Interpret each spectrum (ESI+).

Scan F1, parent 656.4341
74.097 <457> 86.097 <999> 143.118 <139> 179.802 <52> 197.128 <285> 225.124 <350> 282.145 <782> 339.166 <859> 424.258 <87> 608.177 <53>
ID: Fragments with one fitting formula: 143.118 C7H15N2O+, 86.097 C5H12N+, 74.097 C4H12N+. It comes off at 550 s.

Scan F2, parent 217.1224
129.070 <81> [C10H9+] 133.101 <80> [C10H13+] 142.078 <999> [C11H10+•] 143.086 <73> [C11H11+] 145.101 <113> [C11H13+] 157.101 <917> [C12H13+] 159.117 <83> [C12H15+] 175.112 <75> [C12H15O+] 199.112 <127> [C14H15O+] 217.123 <307> [C14H17O2+ precursor]
ID: Tentative composition C14H17O2+. The call may need more than this one scan. It comes off at 525 s.

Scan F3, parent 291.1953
81.070 <500> [C6H9+] 93.070 <531> [C7H9+] 151.075 <597> [C9H11O2+] 157.101 <762> [C12H13+] 171.117 <638> [C13H15+] 189.127 <529> [C13H17O+] 227.179 <733> [C17H23+] 245.190 <457> 273.184 <999> 291.195 <640> [C18H27O3+ precursor]
ID: The ion is C18H27O3+. It comes off at 557 s.

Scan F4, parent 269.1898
81.070 <158> [C6H9+] 145.101 <179> [C11H13+] 157.102 <257> [C12H13+] 171.117 <218> [C13H15+] 185.133 <216> [C14H17+] 209.132 <297> 213.127 <166> [C15H17O+] 222.141 <186> [C17H18+•] 251.178 <323> 269.190 <999> [C19H25O+ precursor]
ID: Tentative composition C19H25O+. It comes off at 537 s.

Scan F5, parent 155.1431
57.071 <321> [C4H9+] 71.050 <959> [C4H7O+] 72.938 <501> 81.070 <351> [C6H9+] 85.102 <761> [C6H13+] 95.086 <500> [C7H11+] 113.096 <430> [C7H13O+] 113.964 <515> 131.974 <371> 155.143 <999> [C10H19O+ precursor]
ID: Ion C10H19O+, likely [M+H]+ of C10H18O; structure open. It comes off at 530 s.

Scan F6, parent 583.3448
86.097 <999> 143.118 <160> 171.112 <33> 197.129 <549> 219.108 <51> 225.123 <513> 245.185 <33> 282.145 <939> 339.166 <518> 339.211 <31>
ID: Fragments with one fitting formula: 143.118 C7H15N2O+, 86.097 C5H12N+. It comes off at 550 s.

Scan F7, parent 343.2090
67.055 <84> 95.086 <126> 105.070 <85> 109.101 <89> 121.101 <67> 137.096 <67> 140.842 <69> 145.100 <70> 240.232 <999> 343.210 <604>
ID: Fragments with one fitting formula: 137.096 C9H13O+, 121.101 C9H13+, 109.101 C8H13+, 105.070 C8H9+, 95.086 C7H11+, 67.055 C5H7+. It comes off at 563 s.

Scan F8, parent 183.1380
67.055 <583> [C5H7+] 71.086 <999> [C5H11+] 81.070 <566> [C6H9+] 95.050 <312> [C6H7O+] 95.086 <328> [C7H11+] 99.081 <261> [C6H11O+] 109.065 <122> [C7H9O+] 113.964 <133> 155.975 <165> 165.127 <166> [C11H17O+]
ID: Ion C11H19O2+, likely [M+H]+ of C11H18O2; structure open. It comes off at 528 s.

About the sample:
Organism: Synechococcus sp. PCC 7502
Mass spectrometer: Q Exactive HF
Study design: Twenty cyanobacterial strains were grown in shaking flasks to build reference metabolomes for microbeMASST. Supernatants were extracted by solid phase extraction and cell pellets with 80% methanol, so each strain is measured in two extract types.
Run details: setting: shaking flask culture; material: culture supernatant; extract: solid phase extraction
Study: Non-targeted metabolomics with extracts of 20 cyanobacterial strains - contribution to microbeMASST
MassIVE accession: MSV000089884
